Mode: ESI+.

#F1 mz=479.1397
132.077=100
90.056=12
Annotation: By mass alone: 90.056 C3H8NO2+. No confident formula. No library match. tR 10.8 min.

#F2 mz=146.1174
87.045=100 "C4H7O2+"
146.118=15 "C7H16NO2+ precursor"
60.082=8 "C3H10N+"
Annotation: Composition C7H16NO2+; not identified further. tR 10.9 min.
Candidates for C7H16NO2 [M]+, with the chance of each: Deoxycarnitine, C[N+](C)(C)CCCC(=O)O 0.41; Acetylcholine, CC(=O)OCC[N+](C)(C)C 0.32; something else 0.27

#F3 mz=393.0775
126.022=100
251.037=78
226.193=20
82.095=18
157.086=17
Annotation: Ranked ion formulas (unconfirmed): C13H17N2O12+ (score 0.70, explains 72%). If right, neutral C13H16N2O12, [M+H]+. If C13H17N2O12+: assigned ions: 251.037 C3H11N2O11+, 157.086 C8H13O3+. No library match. tR 11.4 min.

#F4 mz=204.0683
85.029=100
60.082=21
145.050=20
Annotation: Ranked ion formulas (unconfirmed): C8H14NO3S+ (score 0.58, explains 81%). If C8H14NO3S+: fragments: 85.029 C4H5O2+, 60.082 C3H10N+. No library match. The spectrum may be mixed. tR 7.6 min.

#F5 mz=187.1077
70.066=100 "C4H8N+"
187.108=22 "C8H15N2O3+ precursor"
Annotation: Likely formula C8H14N2O3 ([M+H]+, ion C8H15N2O3+). Likely class: Carboxylic acids and derivatives. tR 8.5 min.
Candidates for C8H14N2O3 [M+H]+, with the chance of each: Alanyl-proline, CC(N)C(=O)N1CCCC1C(=O)O 0.26; Methyl prolylglycinate, COC(=O)CNC(=O)C1CCCN1 0.06; something else 0.68

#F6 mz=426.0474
136.062=100 "C5H6N5+"
426.048=57 "C11H17N5O9PS+ precursor"
211.908=17
97.029=14 "C5H5O2+"
119.035=5 "C5H3N4+"
137.046=4 "C5H5N4O+"
Annotation: Likely formula C11H16N5O9PS ([M+H]+, ion C11H17N5O9PS+). tR 10.6 min.
Candidates for C11H16N5O9PS [M+H]+, with the chance of each: Nc1ncnc2c1ncn2C1OC(COP(=O)(O)CS(=O)(=O)O)C(O)C1O 0.10; CS(=O)(=O)OP(=O)(O)OCC1OC(n2cnc3c(N)ncnc32)C(O)C1O (in silico) 0.03; something else 0.87

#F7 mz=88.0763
88.076=100 "C4H10NO+ precursor"
70.066=35 "C4H8N+"
Annotation: Composition C4H10NO+; not identified further. tR 7.7 min.
Candidates, with the chance of each: Diethanolamine, OCCNCCO as [M+H-H2O]+ 0.28; 1,2-dimethylaziridin-2-ol, CN1CC1(C)O as [M+H]+ 0.05; 2-(1-Aziridinyl)ethanol, OCCN1CC1 as [M+H]+ 0.04; something else 0.63

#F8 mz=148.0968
74.024=100 "C2H4NO2+"
84.081=55 "C5H10N+"
62.657=15
130.086=14 "C6H12NO2+"
50.644=12
Annotation: Composition C6H14NO3+; not identified further. Likely class: Carboxylic acids and derivatives. tR 8.6 min.

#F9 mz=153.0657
92.050=100 "C6H6N+"
153.066=98 "C7H9N2O2+ precursor"
108.045=24 "C6H6NO+"
136.039=21 "C7H6NO2+"
80.050=19 "C5H6N+"
53.039=8 "C4H5+"
76.112=5
138.845=5
Annotation: Likely N1-Methyl-4-pyridone-3-carboxamide, Cn1ccc(=O)c(C(N)=O)c1 (C7H8N2O2, [M+H]+). Likely class: Pyridines and derivatives. tR 4.3 min.
Candidates for C7H8N2O2 [M+H]+, with the chance of each: N1-Methyl-4-pyridone-3-carboxamide, Cn1ccc(=O)c(C(N)=O)c1 0.74; N1-Methyl-2-pyridone-5-carboxamide, Cn1cc(C(N)=O)ccc1=O 0.19; something else 0.07

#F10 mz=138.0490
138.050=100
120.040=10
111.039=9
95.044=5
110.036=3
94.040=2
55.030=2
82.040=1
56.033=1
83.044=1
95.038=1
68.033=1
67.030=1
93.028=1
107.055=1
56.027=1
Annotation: Mass differences fit H2O to 120.040, HCN to 111.039, HNCO to 95.044. No confident formula. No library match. tR 6.7 min.

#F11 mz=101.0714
84.045=100 "C4H6NO+"
56.050=34 "C3H6N+"
Annotation: Composition C4H9N2O+; not identified further. tR 11.4 min.

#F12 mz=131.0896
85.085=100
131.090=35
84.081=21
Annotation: Mass differences fit CH2O2 to 85.085. No confident formula. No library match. tR 8.8 min.

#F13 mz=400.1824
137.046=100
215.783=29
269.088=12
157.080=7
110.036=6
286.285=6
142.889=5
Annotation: By mass alone: 137.046 C5H5N4O+. Ranked ion formulas (unconfirmed): C16H26N5O7+ (score 0.15, explains 56%). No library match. tR 7.6 min.

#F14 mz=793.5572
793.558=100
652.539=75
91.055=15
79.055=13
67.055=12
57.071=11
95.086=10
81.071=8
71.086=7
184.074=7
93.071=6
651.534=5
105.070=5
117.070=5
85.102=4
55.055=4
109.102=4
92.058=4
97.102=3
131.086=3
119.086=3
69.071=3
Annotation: Composition C45H79NO8P+; not identified further. The selected precursor is its M+1 isotope peak. tR 2.5 min.

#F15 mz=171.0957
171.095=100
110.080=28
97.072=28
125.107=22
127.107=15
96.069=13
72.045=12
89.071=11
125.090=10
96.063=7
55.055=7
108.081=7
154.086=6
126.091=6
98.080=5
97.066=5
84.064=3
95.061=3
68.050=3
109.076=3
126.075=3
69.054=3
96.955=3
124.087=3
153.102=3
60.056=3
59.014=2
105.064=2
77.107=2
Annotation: Mass differences fit CO2 to 127.107, CH3NO to 126.075, CH2O2 to 125.090, C2H5NO2 to 96.063. By mass alone: 125.107 C7H13N2+, 109.076 C6H9N2+, 108.081 C7H10N+, 95.061 C5H7N2+, 68.050 C4H6N+, 55.055 C4H7+. No confident formula. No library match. tR 9.4 min.

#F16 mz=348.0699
136.062=100 "C5H6N5+ protonated adenine"
348.071=35 "C10H15N5O7P+ precursor"
97.029=6 "C5H5O2+"
Annotation: Likely adenosine 5'-monophosphate, Nc1ncnc2c1ncn2C1OC(COP(=O)(O)O)C(O)C1O (C10H14N5O7P, [M+H]+). Likely class: Purine nucleotides. tR 10.5 min.
Candidates for C10H14N5O7P [M+H]+, with the chance of each: adenosine 5'-monophosphate, Nc1ncnc2c1ncn2C1OC(COP(=O)(O)O)C(O)C1O 0.77; 2'-Adenylic acid, Nc1ncnc2c1ncn2C1OC(CO)C(O)C1OP(=O)(O)O 0.04; 3'-AMP, Nc1ncnc2c1ncn2C1OC(CO)C(OP(=O)(O)O)C1O 0.03; something else 0.16

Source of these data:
Species: Mus musculus
MS platform: Thermo Q Exactive HF hybrid Orbitrap
Study design: Neonatal mice were made hyperglycemic with streptozotocin to model phase I retinopathy of prematurity, and retinas at postnatal day 10 were compared with vehicle-injected controls. The study asks how hyperglycemia changes retinal amino acid and metabolite profiles.
Material: Retina
Extract: 80% methanol
Treatment: vehicle (PBS)
Time: postnatal day 10
Strain: C57BL/6J
Health: normal control
Method: HILIC; SeQuant ZIC-pHILIC (150 x 2.1mm, 5um)
Data set: Postnatal hyperglycemia alters amino acid profile in retinas
